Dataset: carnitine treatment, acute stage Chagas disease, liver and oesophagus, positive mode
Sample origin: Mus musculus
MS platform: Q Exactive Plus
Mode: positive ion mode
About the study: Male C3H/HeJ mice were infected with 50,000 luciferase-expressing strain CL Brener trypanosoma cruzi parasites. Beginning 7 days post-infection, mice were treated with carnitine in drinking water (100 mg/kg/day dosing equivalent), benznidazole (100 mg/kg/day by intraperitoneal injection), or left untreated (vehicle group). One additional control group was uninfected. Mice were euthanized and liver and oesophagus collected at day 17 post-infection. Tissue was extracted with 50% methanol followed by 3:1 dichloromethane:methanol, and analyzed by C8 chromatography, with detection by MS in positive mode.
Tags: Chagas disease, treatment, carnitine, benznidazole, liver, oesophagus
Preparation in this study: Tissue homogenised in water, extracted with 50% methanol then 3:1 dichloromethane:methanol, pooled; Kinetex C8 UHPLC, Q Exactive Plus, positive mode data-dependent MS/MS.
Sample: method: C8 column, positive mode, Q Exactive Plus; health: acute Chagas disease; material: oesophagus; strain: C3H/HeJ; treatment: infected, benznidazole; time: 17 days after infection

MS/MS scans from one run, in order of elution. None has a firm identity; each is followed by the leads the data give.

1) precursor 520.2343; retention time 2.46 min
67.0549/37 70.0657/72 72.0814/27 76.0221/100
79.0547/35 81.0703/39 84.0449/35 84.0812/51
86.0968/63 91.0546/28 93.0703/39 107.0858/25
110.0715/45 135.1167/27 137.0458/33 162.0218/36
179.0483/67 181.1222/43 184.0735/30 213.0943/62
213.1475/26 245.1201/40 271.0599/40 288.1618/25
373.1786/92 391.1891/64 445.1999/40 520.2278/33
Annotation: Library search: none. No confident formula. Low-mass fragments fit 137.0458 C5H5N4O+, 135.1167 C10H15+, 110.0715 C5H8N3+, 107.0858 C8H11+, 93.0703 C7H9+, 91.0546 C7H7+, 86.0968 C5H12N+, 84.0812 C5H10N+, 84.0449 C4H6NO+, 81.0703 C6H9+, 79.0547 C6H7+, 72.0814 C4H10N+, 70.0657 C4H8N+, 67.0549 C5H7+. Possible markers: 110.0715 (histidine immonium), 91.0546 (benzyl or tropylium), 84.0812 (lysine or pipecolate immonium).

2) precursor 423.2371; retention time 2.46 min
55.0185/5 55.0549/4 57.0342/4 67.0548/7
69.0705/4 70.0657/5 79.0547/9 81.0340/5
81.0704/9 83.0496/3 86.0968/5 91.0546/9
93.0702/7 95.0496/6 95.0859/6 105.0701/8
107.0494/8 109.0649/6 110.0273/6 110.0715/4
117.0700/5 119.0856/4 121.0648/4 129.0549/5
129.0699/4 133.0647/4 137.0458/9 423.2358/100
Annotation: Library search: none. No confident formula. Low-mass fragments fit 137.0458 C5H5N4O+, 129.0699 C10H9+, 129.0549 C6H9O3+, 121.0648 C8H9O+, 119.0856 C9H11+, 117.0700 C9H9+, 110.0715 C5H8N3+, 109.0649 C7H9O+, 107.0494 C7H7O+, 105.0701 C8H9+, 95.0859 C7H11+, 95.0496 C6H7O+, 93.0702 C7H9+, 91.0546 C7H7+, 86.0968 C5H12N+, 83.0496 C5H7O+, 81.0704 C6H9+, 81.0340 C5H5O+, 79.0547 C6H7+, 70.0657 C4H8N+, 69.0705 C5H9+, 67.0548 C5H7+, 57.0342 C3H5O+, 55.0549 C4H7+, 55.0185 C3H3O+. Possible markers: 110.0715 (histidine immonium), 91.0546 (benzyl or tropylium), 86.0968 (leucine or isoleucine immonium).

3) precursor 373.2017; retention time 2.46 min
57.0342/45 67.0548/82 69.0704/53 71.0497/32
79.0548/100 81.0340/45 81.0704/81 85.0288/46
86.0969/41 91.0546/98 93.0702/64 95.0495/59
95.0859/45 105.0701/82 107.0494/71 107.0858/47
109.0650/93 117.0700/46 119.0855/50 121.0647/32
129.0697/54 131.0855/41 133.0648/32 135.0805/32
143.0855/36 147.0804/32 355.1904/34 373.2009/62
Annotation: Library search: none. Ranked ion formulas (unconfirmed): C23H25N4O+ (96% of fragment height). Low-mass fragments fit 143.0855 C11H11+, 135.0805 C9H11O+, 131.0855 C10H11+, 129.0697 C10H9+, 119.0855 C9H11+, 117.0700 C9H9+, 109.0650 C7H9O+, 107.0858 C8H11+, 107.0494 C7H7O+, 105.0701 C8H9+, 95.0859 C7H11+, 95.0495 C6H7O+, 93.0702 C7H9+, 91.0546 C7H7+, 86.0969 C5H12N+, 85.0288 C4H5O2+, 81.0704 C6H9+, 81.0340 C5H5O+, 79.0548 C6H7+, 71.0497 C4H7O+, 69.0704 C5H9+, 67.0548 C5H7+, 57.0342 C3H5O+. Possible markers: 91.0546 (benzyl or tropylium), 86.0969 (leucine or isoleucine immonium).

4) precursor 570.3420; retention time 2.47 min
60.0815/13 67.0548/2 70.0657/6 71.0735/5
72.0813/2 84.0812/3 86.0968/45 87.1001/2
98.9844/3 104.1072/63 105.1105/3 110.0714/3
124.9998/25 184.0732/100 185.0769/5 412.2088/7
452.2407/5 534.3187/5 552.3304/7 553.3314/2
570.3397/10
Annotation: A weak lead: LPC 18:1;O3, C26H52NO10P, [M+H]+.
Peaks:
60.0815 = C3H10N+
70.0657 = C4H8N+
86.0968 = C5H12N+
104.1072 = C5H14NO+
124.9998 = C2H6O4P+
184.0732 = C5H15NO4P+
412.2088 = C17H35NO8P+ loss of C9H18O2
452.2407 = C20H39NO8P+ loss of C6H14O2
534.3187 = C26H49NO8P+ loss of 2 H2O
552.3304 = C26H51NO9P+ loss of H2O
570.3397 = C26H53NO10P+ (precursor)

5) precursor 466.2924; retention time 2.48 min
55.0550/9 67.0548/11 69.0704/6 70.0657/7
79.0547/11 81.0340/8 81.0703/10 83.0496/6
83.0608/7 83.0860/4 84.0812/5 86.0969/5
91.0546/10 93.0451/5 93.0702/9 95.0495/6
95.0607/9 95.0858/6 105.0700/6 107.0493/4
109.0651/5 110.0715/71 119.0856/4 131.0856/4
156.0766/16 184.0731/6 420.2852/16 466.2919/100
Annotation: Tentative composition C24H40N3O6+.
Peaks:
55.0550 = C4H7+
67.0548 = C5H7+
69.0704 = C5H9+
70.0657 = C4H8N+
79.0547 = C6H7+
81.0340 = C5H5O+
81.0703 = C6H9+
83.0496 = C5H7O+
83.0608 = C4H7N2+
83.0860 = C6H11+
84.0812 = C5H10N+
86.0969 = C5H12N+
91.0546 = C7H7+
93.0451 = C5H5N2+
93.0702 = C7H9+
95.0495 = C6H7O+
95.0607 = C5H7N2+
95.0858 = C7H11+
105.0700 = C8H9+
107.0493 = C7H7O+
109.0651 = C7H9O+
110.0715 = C5H8N3+
119.0856 = C9H11+
131.0856 = C10H11+
156.0766 = C6H10N3O2+
420.2852 = C23H38N3O4+ loss of CH2O2
466.2919 = C24H40N3O6+ (precursor)

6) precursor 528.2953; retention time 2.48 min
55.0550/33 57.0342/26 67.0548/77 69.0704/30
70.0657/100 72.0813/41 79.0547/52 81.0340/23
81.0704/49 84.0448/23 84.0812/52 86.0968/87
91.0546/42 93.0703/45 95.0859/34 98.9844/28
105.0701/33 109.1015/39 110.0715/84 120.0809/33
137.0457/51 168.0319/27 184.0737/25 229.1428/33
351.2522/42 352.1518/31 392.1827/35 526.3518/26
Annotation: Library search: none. No confident formula. Low-mass fragments fit 120.0809 C8H10N+, 110.0715 C5H8N3+, 109.1015 C8H13+, 105.0701 C8H9+, 95.0859 C7H11+, 93.0703 C7H9+, 91.0546 C7H7+, 86.0968 C5H12N+, 84.0812 C5H10N+, 84.0448 C4H6NO+, 81.0704 C6H9+, 81.0340 C5H5O+, 79.0547 C6H7+, 72.0813 C4H10N+, 70.0657 C4H8N+, 69.0704 C5H9+, 67.0548 C5H7+, 57.0342 C3H5O+, 55.0550 C4H7+. Possible markers: 120.0809 (phenylalanine immonium), 110.0715 (histidine immonium), 91.0546 (benzyl or tropylium).

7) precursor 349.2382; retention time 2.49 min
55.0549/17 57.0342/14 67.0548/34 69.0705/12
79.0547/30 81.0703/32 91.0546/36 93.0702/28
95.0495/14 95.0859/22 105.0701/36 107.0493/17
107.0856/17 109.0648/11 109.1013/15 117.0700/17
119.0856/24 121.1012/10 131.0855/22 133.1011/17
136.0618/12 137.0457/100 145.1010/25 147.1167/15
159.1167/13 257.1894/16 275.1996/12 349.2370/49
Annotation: Composition C21H33O4+; not identified further.
Peaks:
55.0549 = C4H7+
57.0342 = C3H5O+
67.0548 = C5H7+
69.0705 = C5H9+
79.0547 = C6H7+
81.0703 = C6H9+
91.0546 = C7H7+
93.0702 = C7H9+
95.0495 = C6H7O+
95.0859 = C7H11+
105.0701 = C8H9+
107.0493 = C7H7O+
107.0856 = C8H11+
109.0648 = C7H9O+
109.1013 = C8H13+
117.0700 = C9H9+
119.0856 = C9H11+
121.1012 = C9H13+
131.0855 = C10H11+
133.1011 = C10H13+
145.1010 = C11H13+
147.1167 = C11H15+
159.1167 = C12H15+ loss of C9H18O4
349.2370 = C21H33O4+ (precursor)

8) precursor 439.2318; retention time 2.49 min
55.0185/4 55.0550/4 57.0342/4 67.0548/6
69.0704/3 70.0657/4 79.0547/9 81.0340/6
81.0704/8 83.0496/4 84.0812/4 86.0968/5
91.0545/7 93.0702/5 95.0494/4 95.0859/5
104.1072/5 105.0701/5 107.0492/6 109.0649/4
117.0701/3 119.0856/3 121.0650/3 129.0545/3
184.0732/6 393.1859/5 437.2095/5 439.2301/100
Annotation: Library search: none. No confident formula. Low-mass fragments fit 121.0650 C8H9O+, 119.0856 C9H11+, 117.0701 C9H9+, 109.0649 C7H9O+, 107.0492 C7H7O+, 105.0701 C8H9+, 104.1072 C5H14NO+, 95.0859 C7H11+, 95.0494 C6H7O+, 93.0702 C7H9+, 91.0545 C7H7+, 86.0968 C5H12N+, 84.0812 C5H10N+, 83.0496 C5H7O+, 81.0704 C6H9+, 81.0340 C5H5O+, 79.0547 C6H7+, 70.0657 C4H8N+, 69.0704 C5H9+, 67.0548 C5H7+, 57.0342 C3H5O+, 55.0550 C4H7+, 55.0185 C3H3O+. Possible markers: 104.1072 (choline), 91.0545 (benzyl or tropylium), 84.0812 (lysine or pipecolate immonium).

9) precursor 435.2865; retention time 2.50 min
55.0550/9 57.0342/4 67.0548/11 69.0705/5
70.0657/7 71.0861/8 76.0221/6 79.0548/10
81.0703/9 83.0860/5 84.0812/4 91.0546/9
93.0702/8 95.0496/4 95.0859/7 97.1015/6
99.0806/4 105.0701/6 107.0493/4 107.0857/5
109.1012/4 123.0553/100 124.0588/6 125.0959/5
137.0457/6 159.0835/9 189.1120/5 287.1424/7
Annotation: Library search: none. No confident formula. Low-mass fragments fit 123.0553 C6H7N2O+, 107.0857 C8H11+, 105.0701 C8H9+, 97.1015 C7H13+, 95.0859 C7H11+, 93.0702 C7H9+, 91.0546 C7H7+, 81.0703 C6H9+, 79.0548 C6H7+, 71.0861 C5H11+, 70.0657 C4H8N+, 69.0705 C5H9+, 67.0548 C5H7+, 55.0550 C4H7+.

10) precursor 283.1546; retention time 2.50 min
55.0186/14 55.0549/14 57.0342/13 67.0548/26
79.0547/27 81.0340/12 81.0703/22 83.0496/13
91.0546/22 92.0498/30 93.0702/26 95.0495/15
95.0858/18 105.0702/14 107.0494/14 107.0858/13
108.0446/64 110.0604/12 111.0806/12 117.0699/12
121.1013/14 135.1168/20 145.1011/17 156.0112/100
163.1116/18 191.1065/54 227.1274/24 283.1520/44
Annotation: Tentative composition C15H23O5+. A better scan would help confirm this.
Peaks:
55.0186 = C3H3O+
55.0549 = C4H7+
57.0342 = C3H5O+
67.0548 = C5H7+
79.0547 = C6H7+
81.0340 = C5H5O+
81.0703 = C6H9+
83.0496 = C5H7O+
91.0546 = C7H7+ loss of C8H16O5
93.0702 = C7H9+ loss of C8H14O5
95.0495 = C6H7O+ loss of C9H16O4
95.0858 = C7H11+ loss of C8H12O5
105.0702 = C8H9+ loss of C7H14O5
107.0494 = C7H7O+ loss of C8H16O4
107.0858 = C8H11+ loss of C7H12O5
111.0806 = C7H11O+ loss of C8H12O4
117.0699 = C9H9+ loss of C6H14O5
121.1013 = C9H13+ loss of C6H10O5
135.1168 = C10H15+ loss of C5H8O5
145.1011 = C11H13+ loss of C4H10O5
163.1116 = C11H15O+ loss of C4H8O4
191.1065 = C12H15O2+ loss of C3H8O3
227.1274 = C12H19O4+ loss of C3H4O
283.1520 = C15H23O5+ (precursor)

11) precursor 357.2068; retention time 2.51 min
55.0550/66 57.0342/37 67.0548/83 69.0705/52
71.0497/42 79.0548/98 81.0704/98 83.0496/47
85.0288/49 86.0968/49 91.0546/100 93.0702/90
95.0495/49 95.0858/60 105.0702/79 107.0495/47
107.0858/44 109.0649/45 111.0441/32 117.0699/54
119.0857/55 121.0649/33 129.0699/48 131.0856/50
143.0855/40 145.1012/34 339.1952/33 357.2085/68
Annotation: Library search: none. No confident formula. Low-mass fragments fit 145.1012 C11H13+, 143.0855 C11H11+, 131.0856 C10H11+, 129.0699 C10H9+, 121.0649 C8H9O+, 119.0857 C9H11+, 117.0699 C9H9+, 111.0441 C6H7O2+, 109.0649 C7H9O+, 107.0858 C8H11+, 107.0495 C7H7O+, 105.0702 C8H9+, 95.0858 C7H11+, 95.0495 C6H7O+, 93.0702 C7H9+, 91.0546 C7H7+, 86.0968 C5H12N+, 85.0288 C4H5O2+, 83.0496 C5H7O+, 81.0704 C6H9+, 79.0548 C6H7+, 71.0497 C4H7O+, 69.0705 C5H9+, 67.0548 C5H7+, 57.0342 C3H5O+, 55.0550 C4H7+. Possible markers: 91.0546 (benzyl or tropylium), 86.0968 (leucine or isoleucine immonium).

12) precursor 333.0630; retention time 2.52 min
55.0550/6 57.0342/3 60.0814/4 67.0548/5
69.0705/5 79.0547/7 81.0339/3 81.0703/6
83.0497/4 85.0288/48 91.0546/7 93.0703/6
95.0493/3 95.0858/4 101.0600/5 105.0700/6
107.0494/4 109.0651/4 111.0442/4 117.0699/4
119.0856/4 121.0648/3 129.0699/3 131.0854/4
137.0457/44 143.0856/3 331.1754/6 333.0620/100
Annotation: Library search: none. No confident formula. Low-mass fragments fit 143.0856 C11H11+, 131.0854 C10H11+, 129.0699 C10H9+, 121.0648 C8H9O+, 119.0856 C9H11+, 117.0699 C9H9+, 111.0442 C6H7O2+, 109.0651 C7H9O+, 107.0494 C7H7O+, 105.0700 C8H9+, 101.0600 C5H9O2+, 95.0858 C7H11+, 95.0493 C6H7O+, 93.0703 C7H9+, 91.0546 C7H7+, 85.0288 C4H5O2+, 83.0497 C5H7O+, 81.0703 C6H9+, 81.0339 C5H5O+, 79.0547 C6H7+, 69.0705 C5H9+, 67.0548 C5H7+, 60.0814 C3H10N+, 57.0342 C3H5O+, 55.0550 C4H7+. Possible markers: 85.0288 (the acylcarnitine marker).

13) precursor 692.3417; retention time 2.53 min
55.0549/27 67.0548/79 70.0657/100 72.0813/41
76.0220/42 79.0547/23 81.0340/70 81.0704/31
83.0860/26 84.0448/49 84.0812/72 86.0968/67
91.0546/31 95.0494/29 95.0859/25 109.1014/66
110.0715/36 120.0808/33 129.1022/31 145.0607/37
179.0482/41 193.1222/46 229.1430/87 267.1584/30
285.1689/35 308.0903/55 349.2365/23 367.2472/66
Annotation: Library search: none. No confident formula. Low-mass fragments fit 145.0607 C5H9N2O3+, 120.0808 C8H10N+, 110.0715 C5H8N3+, 109.1014 C8H13+, 95.0859 C7H11+, 95.0494 C6H7O+, 91.0546 C7H7+, 86.0968 C5H12N+, 84.0812 C5H10N+, 84.0448 C4H6NO+, 83.0860 C6H11+, 81.0704 C6H9+, 81.0340 C5H5O+, 79.0547 C6H7+, 72.0813 C4H10N+, 70.0657 C4H8N+, 67.0548 C5H7+, 55.0549 C4H7+. Possible markers: 120.0808 (phenylalanine immonium), 110.0715 (histidine immonium), 91.0546 (benzyl or tropylium).

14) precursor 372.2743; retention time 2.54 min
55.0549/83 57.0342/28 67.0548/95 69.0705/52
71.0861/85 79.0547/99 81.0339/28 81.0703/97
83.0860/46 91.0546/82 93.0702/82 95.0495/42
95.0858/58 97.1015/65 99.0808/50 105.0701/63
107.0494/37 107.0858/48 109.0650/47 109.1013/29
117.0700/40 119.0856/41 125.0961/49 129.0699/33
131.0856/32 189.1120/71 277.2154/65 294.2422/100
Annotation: Tentative composition C20H38NO5+.
Peaks:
55.0549 = C4H7+
57.0342 = C3H5O+
67.0548 = C5H7+
69.0705 = C5H9+
71.0861 = C5H11+
79.0547 = C6H7+
81.0339 = C5H5O+
81.0703 = C6H9+
83.0860 = C6H11+
91.0546 = C7H7+
93.0702 = C7H9+
95.0495 = C6H7O+
95.0858 = C7H11+
97.1015 = C7H13+
99.0808 = C6H11O+
105.0701 = C8H9+
107.0494 = C7H7O+
107.0858 = C8H11+
109.0650 = C7H9O+
109.1013 = C8H13+
117.0700 = C9H9+
119.0856 = C9H11+
125.0961 = C8H13O+
129.0699 = C10H9+
131.0856 = C10H11+
189.1120 = C9H17O4+ loss of C11H21NO
294.2422 = C18H32NO2+ loss of C2H6O3

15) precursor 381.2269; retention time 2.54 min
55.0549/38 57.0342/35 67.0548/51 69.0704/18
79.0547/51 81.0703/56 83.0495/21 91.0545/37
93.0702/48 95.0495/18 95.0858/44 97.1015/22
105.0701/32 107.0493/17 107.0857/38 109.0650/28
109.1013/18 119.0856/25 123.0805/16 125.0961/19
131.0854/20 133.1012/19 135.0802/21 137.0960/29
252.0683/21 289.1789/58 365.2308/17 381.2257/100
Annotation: Tentative composition C21H33O6+.
Peaks:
55.0549 = C4H7+
57.0342 = C3H5O+
67.0548 = C5H7+
69.0704 = C5H9+
79.0547 = C6H7+
81.0703 = C6H9+
83.0495 = C5H7O+
91.0545 = C7H7+
93.0702 = C7H9+
95.0495 = C6H7O+
95.0858 = C7H11+
97.1015 = C7H13+
105.0701 = C8H9+
107.0493 = C7H7O+
107.0857 = C8H11+
109.0650 = C7H9O+
109.1013 = C8H13+
119.0856 = C9H11+
123.0805 = C8H11O+
125.0961 = C8H13O+
131.0854 = C10H11+
133.1012 = C10H13+
135.0802 = C9H11O+
137.0960 = C9H13O+
381.2257 = C21H33O6+ (precursor)

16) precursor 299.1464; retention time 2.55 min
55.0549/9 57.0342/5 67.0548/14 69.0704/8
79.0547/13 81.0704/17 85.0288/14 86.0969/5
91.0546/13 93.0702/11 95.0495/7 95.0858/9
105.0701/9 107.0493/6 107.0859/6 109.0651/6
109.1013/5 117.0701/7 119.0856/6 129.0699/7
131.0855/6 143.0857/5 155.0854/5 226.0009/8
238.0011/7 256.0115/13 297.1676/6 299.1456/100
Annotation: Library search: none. No confident formula. Low-mass fragments fit 155.0854 C12H11+, 143.0857 C11H11+, 131.0855 C10H11+, 129.0699 C10H9+, 119.0856 C9H11+, 117.0701 C9H9+, 109.1013 C8H13+, 109.0651 C7H9O+, 107.0859 C8H11+, 107.0493 C7H7O+, 105.0701 C8H9+, 95.0858 C7H11+, 95.0495 C6H7O+, 93.0702 C7H9+, 91.0546 C7H7+, 86.0969 C5H12N+, 85.0288 C4H5O2+, 81.0704 C6H9+, 79.0547 C6H7+, 69.0704 C5H9+, 67.0548 C5H7+, 57.0342 C3H5O+, 55.0549 C4H7+. Possible markers: 91.0546 (benzyl or tropylium).

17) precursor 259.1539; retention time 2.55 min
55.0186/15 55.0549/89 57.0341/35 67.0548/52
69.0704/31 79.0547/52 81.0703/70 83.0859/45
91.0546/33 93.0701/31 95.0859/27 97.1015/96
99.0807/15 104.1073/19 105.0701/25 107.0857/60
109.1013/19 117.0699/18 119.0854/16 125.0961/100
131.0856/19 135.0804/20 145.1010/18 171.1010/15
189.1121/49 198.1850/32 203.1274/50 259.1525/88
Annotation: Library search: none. No confident formula. Neutral losses: C6H10O5 to 97.1015. Low-mass fragments fit 109.1013 C8H13+, 107.0857 C8H11+, 104.1073 C5H14NO+, 99.0807 C6H11O+, 97.1015 C7H13+, 95.0859 C7H11+, 93.0701 C7H9+, 83.0859 C6H11+, 81.0703 C6H9+, 79.0547 C6H7+, 69.0704 C5H9+, 67.0548 C5H7+, 57.0341 C3H5O+, 55.0549 C4H7+, 55.0186 C3H3O+. Possible markers: 104.1073 (choline).

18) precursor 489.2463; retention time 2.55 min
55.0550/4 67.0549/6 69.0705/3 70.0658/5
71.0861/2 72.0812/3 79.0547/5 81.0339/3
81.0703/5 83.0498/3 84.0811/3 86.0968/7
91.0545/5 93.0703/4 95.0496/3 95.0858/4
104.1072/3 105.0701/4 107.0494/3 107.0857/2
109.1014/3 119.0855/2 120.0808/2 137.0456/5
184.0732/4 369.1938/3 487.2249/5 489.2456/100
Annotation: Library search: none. No confident formula. Low-mass fragments fit 120.0808 C8H10N+, 119.0855 C9H11+, 109.1014 C8H13+, 107.0857 C8H11+, 107.0494 C7H7O+, 105.0701 C8H9+, 104.1072 C5H14NO+, 95.0858 C7H11+, 95.0496 C6H7O+, 93.0703 C7H9+, 91.0545 C7H7+, 86.0968 C5H12N+, 84.0811 C5H10N+, 83.0498 C5H7O+, 81.0703 C6H9+, 81.0339 C5H5O+, 79.0547 C6H7+, 72.0812 C4H10N+, 71.0861 C5H11+, 70.0658 C4H8N+, 69.0705 C5H9+, 67.0549 C5H7+, 55.0550 C4H7+. Possible markers: 120.0808 (phenylalanine immonium), 104.1072 (choline), 91.0545 (benzyl or tropylium).

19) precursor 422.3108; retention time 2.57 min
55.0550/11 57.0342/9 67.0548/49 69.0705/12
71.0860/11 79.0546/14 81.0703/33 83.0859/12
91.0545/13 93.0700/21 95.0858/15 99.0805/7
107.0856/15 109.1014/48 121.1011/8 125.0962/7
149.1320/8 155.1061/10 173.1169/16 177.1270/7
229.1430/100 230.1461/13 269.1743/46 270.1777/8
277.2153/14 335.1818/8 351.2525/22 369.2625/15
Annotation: Likely the lipid MG 18:1;O3 (C21H40O7, [M+NH4]+).
Peaks:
55.0550 = C4H7+
57.0342 = C3H5O+
67.0548 = C5H7+
69.0705 = C5H9+
71.0860 = C5H11+
79.0546 = C6H7+
81.0703 = C6H9+
83.0859 = C6H11+
91.0545 = C7H7+
93.0700 = C7H9+
95.0858 = C7H11+
99.0805 = C6H11O+
107.0856 = C8H11+
109.1014 = C8H13+
121.1011 = C9H13+
125.0962 = C8H13O+
149.1320 = C11H17+
155.1061 = C9H15O2+
173.1169 = C9H17O3+
177.1270 = C12H17O+
229.1430 = C12H21O4+ loss of C9H23NO3
351.2525 = C21H35O4+ loss of H9NO3
